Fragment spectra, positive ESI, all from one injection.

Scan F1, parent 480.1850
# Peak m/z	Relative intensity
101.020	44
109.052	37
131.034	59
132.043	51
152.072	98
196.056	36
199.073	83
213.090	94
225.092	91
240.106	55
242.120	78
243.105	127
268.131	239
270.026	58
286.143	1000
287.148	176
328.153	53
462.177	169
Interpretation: Precursor loses H2O to 462.177. Small ions: 152.072 C8H10NO2+. tR 46 s.

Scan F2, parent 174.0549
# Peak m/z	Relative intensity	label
84.960	79
127.043	49
128.049	1000	C9H6N+ (CH2O2 lost)
129.045	109
130.066	47	C9H8N+ (CO2 lost)
146.061	562
147.059	67
Interpretation: Tentatively 2-quinolinecarboxylic acid, O=C(O)c1ccc2ccccc2n1 (C10H7NO2, [M+H]+). A better scan would help confirm this. (p = 0.55). tR 74 s.
Structure candidates for C10H7NO2 [M+H]+, most likely first: 2-quinolinecarboxylic acid, O=C(O)c1ccc2ccccc2n1, p=55% | not listed, p=45%

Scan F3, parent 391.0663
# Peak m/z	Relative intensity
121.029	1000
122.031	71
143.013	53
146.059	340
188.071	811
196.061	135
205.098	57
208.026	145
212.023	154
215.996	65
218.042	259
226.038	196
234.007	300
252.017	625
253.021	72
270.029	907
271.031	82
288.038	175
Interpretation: No confident match or formula. tR 53 s.

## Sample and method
Species: Homo sapiens
Mass spectrometer: maXis
Material: plasma
Study: S aureus infection biomarkers
Accession: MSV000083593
